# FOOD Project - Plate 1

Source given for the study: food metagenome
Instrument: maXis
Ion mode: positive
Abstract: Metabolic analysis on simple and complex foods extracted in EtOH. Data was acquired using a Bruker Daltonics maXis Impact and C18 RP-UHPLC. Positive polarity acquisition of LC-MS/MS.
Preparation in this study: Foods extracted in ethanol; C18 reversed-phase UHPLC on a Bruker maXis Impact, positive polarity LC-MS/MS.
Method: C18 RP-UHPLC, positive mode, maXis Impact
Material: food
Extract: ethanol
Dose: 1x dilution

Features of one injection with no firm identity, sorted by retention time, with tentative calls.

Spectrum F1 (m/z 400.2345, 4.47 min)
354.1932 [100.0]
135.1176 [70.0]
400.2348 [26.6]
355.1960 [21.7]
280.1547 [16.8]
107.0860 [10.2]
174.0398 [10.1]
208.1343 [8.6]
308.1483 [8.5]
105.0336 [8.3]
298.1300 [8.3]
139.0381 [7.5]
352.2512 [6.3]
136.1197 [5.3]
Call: Ion formula probably C20H34NO7+. Another ion of the same compound would help confirm this. Confidence 0.83.
Peaks: m/z 105.0336 C7H5O+; m/z 107.0860 C8H11+; m/z 135.1176 C10H15+; m/z 174.0398 C6H8NO5+; m/z 208.1343 C12H18NO2+ loss of C8H16O5; m/z 280.1547 C15H22NO4+ loss of C5H12O3; m/z 298.1300 C14H20NO6+ loss of C6H14O; m/z 354.1932 C18H28NO6+ loss of C2H6O; m/z 400.2348 C20H34NO7+ precursor

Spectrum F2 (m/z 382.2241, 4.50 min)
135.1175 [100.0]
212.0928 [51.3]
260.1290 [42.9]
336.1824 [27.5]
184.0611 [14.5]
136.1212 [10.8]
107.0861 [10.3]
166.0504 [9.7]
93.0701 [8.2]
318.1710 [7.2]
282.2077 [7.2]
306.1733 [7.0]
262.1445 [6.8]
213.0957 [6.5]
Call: Ion C20H32NO6+, likely [M+H]+ of C20H31NO6; structure open. Confidence 0.82.
Peaks: m/z 93.0701 C7H9+; m/z 107.0861 C8H11+; m/z 135.1175 C10H15+; m/z 166.0504 C8H8NO3+; m/z 184.0611 C8H10NO4+ loss of C12H22O2; m/z 212.0928 C10H14NO4+ loss of C10H18O2; m/z 262.1445 C15H20NO3+ loss of C5H12O3; m/z 282.2077 C16H28NO3+ loss of C4H4O3; m/z 306.1733 C17H24NO4+ loss of C3H8O2; m/z 318.1710 C18H24NO4+ loss of C2H8O2; m/z 336.1824 C18H26NO5+ loss of C2H6O

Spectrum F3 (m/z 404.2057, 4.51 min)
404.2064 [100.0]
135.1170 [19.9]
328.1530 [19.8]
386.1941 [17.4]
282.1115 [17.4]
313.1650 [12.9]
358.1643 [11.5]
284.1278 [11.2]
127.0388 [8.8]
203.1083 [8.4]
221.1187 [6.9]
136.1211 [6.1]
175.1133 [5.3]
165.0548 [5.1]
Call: Ion C20H31NNaO6+, likely [M+Na]+ of C20H31NO6; structure open. Another ion of the same compound would help confirm this. Confidence 0.75.
Peaks: m/z 127.0388 C6H7O3+; m/z 135.1170 C10H15+; m/z 165.0548 C9H9O3+; m/z 175.1133 C12H15O+; m/z 203.1083 C13H15O2+; m/z 221.1187 C13H17O3+ loss of C7H14NNaO3; m/z 282.1115 C14H18O6+•; m/z 328.1530 C17H23NNaO4+ loss of C3H8O2; m/z 358.1643 C18H25NNaO5+ loss of C2H6O; m/z 386.1941 C20H29NNaO5+ loss of H2O; m/z 404.2064 C20H31NNaO6+ precursor

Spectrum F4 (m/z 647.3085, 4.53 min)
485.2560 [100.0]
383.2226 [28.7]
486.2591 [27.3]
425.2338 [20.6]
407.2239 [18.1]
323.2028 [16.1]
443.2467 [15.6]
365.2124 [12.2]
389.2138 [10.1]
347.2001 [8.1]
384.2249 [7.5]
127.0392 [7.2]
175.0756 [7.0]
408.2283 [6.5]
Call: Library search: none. No formula scored well. Neutral losses: C6H10O5 to 485.2560, C12H20O10 to 323.2028.

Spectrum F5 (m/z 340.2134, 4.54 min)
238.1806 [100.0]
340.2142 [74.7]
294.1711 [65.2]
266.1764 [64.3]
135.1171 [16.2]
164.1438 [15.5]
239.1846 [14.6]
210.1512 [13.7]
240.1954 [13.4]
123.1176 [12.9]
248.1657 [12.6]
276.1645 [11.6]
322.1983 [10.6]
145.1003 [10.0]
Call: Ion C18H30NO5+, likely [M+H]+ of C18H29NO5; structure open. Confidence 0.72.
Peaks: m/z 123.1176 C9H15+; m/z 135.1171 C10H15+; m/z 164.1438 C11H18N+ loss of C7H12O5; m/z 210.1512 C12H20NO2+ loss of C6H10O3; m/z 238.1806 C14H24NO2+ loss of C4H6O3; m/z 240.1954 C14H26NO2+ loss of C4H4O3; m/z 248.1657 C15H22NO2+ loss of C3H8O3; m/z 266.1764 C15H24NO3+ loss of C3H6O2; m/z 294.1711 C16H24NO4+ loss of C2H6O; m/z 340.2142 C18H30NO5+ precursor

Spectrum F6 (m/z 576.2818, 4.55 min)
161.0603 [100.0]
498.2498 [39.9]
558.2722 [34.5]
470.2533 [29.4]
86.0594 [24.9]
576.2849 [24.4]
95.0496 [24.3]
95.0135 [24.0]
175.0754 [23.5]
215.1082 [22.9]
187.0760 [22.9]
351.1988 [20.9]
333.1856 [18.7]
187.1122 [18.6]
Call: Ion formula probably C30H42NO10+. Confidence 0.63.
Peaks: m/z 95.0135 C5H3O2+; m/z 95.0496 C6H7O+; m/z 161.0603 C10H9O2+; m/z 175.0754 C11H11O2+; m/z 187.0760 C12H11O2+; m/z 187.1122 C13H15O+; m/z 215.1082 C14H15O2+; m/z 333.1856 C23H25O2+; m/z 351.1988 C23H27O3+; m/z 498.2498 C28H36NO7+ loss of C2H6O3; m/z 558.2722 C30H40NO9+ loss of H2O; m/z 576.2849 C30H42NO10+ precursor

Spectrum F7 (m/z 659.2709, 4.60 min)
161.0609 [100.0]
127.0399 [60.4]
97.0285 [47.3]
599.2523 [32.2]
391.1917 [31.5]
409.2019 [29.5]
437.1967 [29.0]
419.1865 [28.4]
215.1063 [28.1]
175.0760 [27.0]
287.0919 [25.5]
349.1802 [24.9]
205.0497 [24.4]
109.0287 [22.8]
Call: Ion C34H43O13+, likely [M+H]+ of C34H42O13; structure open. Confidence 0.81.
Peaks: m/z 97.0285 C5H5O2+; m/z 109.0287 C6H5O2+; m/z 127.0399 C6H7O3+; m/z 161.0609 C10H9O2+; m/z 175.0760 C11H11O2+; m/z 205.0497 C11H9O4+; m/z 215.1063 C14H15O2+; m/z 287.0919 C16H15O5+; m/z 349.1802 C23H25O3+; m/z 391.1917 C25H27O4+; m/z 409.2019 C25H29O5+; m/z 419.1865 C26H27O5+; m/z 437.1967 C26H29O6+; m/z 599.2523 C32H39O11+ loss of C2H4O2

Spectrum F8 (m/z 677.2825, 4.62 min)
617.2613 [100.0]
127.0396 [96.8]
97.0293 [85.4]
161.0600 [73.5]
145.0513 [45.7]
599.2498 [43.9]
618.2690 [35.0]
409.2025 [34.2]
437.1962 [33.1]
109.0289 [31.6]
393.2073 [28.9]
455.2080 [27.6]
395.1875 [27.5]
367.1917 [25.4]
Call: Ion C34H45O14+, likely [M+H]+ of C34H44O14; structure open. Confidence 0.80.
Peaks: m/z 97.0293 C5H5O2+; m/z 109.0289 C6H5O2+; m/z 127.0396 C6H7O3+; m/z 161.0600 C10H9O2+; m/z 367.1917 C23H27O4+; m/z 393.2073 C25H29O4+; m/z 395.1875 C24H27O5+; m/z 409.2025 C25H29O5+; m/z 437.1962 C26H29O6+; m/z 455.2080 C26H31O7+; m/z 599.2498 C32H39O11+ loss of C2H6O3; m/z 617.2613 C32H41O12+ loss of C2H4O2; m/z 618.2690 C32H42O12+•
